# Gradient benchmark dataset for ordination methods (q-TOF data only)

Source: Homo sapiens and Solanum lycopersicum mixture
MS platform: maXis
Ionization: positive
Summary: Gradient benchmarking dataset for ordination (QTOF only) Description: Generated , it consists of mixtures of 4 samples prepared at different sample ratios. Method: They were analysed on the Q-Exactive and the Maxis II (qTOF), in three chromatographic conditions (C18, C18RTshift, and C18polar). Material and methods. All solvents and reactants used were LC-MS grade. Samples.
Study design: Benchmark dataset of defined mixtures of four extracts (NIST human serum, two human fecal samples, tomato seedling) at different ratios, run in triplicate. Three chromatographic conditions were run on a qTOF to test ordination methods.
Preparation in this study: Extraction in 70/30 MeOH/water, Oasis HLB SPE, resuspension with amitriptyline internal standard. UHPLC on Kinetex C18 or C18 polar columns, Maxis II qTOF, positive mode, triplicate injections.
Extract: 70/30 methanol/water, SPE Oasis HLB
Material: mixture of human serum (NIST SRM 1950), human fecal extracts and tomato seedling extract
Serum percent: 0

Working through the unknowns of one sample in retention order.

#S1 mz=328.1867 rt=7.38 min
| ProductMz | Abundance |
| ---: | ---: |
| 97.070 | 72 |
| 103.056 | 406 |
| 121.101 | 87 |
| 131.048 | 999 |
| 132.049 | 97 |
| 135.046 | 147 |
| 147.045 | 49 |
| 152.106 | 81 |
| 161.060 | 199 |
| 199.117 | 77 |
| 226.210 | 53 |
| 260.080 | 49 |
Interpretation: Best ion formula, uncertain: C20H26NO3+. This scan alone may not settle the call.

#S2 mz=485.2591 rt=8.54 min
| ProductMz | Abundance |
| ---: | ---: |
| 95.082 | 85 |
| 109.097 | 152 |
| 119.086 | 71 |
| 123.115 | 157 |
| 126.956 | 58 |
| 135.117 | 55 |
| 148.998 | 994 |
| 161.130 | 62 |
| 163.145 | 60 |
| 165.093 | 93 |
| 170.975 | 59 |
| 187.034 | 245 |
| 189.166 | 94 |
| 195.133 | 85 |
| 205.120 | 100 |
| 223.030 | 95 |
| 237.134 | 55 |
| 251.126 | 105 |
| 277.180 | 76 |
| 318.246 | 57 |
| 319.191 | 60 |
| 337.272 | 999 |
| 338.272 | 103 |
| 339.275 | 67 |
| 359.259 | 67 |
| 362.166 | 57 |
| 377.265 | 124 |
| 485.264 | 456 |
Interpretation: Best ion formula, uncertain: C23H43NaO7P+. This ion alone may not settle the call.

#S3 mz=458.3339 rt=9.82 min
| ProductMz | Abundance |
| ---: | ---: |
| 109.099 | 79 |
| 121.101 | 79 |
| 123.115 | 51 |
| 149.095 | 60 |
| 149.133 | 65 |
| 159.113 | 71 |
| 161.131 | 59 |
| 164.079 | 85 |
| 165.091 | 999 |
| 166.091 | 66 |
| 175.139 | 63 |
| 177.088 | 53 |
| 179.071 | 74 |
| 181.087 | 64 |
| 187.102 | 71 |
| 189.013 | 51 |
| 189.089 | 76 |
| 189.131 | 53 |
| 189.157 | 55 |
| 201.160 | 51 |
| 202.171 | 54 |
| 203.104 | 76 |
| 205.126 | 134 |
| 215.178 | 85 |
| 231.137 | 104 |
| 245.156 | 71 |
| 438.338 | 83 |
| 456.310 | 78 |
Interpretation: Small ions: 165.091 C10H13O2+, 149.133 C11H17+, 121.101 C9H13+. No confident formula. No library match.

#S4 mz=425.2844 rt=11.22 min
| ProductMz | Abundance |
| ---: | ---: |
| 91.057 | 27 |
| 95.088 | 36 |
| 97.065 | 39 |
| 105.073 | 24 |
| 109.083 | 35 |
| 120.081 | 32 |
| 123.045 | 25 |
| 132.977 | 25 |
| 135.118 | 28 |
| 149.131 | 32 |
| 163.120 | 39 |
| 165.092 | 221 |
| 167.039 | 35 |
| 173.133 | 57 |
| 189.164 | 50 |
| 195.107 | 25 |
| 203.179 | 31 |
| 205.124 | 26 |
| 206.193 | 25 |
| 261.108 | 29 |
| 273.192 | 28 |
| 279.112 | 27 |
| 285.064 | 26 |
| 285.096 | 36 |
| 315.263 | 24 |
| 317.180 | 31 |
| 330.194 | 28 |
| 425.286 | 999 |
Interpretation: Small ions: 173.133 C13H17+, 123.045 C7H7O2+, 120.081 C8H10N+. No confident formula. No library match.

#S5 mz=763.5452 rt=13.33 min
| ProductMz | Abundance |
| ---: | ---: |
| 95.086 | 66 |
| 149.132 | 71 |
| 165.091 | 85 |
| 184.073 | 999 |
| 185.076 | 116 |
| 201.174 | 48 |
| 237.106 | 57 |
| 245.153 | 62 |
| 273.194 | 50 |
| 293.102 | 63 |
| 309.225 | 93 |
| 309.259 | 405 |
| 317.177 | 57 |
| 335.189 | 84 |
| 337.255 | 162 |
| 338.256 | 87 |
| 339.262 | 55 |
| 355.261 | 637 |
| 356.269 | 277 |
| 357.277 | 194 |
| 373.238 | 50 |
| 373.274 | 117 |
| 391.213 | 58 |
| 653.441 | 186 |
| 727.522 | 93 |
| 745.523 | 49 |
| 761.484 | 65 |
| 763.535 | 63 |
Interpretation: Small ions: 149.132 C11H17+, 95.086 C7H11+. No confident formula. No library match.

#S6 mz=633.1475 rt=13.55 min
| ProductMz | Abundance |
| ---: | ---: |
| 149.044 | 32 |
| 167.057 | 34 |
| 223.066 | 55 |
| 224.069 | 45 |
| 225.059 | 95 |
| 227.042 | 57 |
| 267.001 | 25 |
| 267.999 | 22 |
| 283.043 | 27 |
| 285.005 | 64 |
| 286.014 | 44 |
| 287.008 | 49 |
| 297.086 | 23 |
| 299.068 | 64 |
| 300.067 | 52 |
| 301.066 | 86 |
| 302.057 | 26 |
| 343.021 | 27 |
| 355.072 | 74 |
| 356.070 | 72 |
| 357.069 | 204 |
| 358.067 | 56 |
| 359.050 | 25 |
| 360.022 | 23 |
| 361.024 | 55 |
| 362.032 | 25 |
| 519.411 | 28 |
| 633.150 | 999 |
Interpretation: No confident formula. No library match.

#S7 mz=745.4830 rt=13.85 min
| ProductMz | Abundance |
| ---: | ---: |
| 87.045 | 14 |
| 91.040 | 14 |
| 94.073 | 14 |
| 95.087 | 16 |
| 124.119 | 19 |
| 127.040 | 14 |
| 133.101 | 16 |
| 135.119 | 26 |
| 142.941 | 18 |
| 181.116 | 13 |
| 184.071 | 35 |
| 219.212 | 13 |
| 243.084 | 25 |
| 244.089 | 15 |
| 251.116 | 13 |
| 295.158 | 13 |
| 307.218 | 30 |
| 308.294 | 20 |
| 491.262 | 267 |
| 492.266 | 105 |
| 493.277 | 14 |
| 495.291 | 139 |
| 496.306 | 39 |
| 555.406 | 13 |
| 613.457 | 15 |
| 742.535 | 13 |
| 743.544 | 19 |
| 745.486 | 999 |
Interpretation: Small ions: 133.101 C10H13+, 87.045 C4H7O2+. No confident formula. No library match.
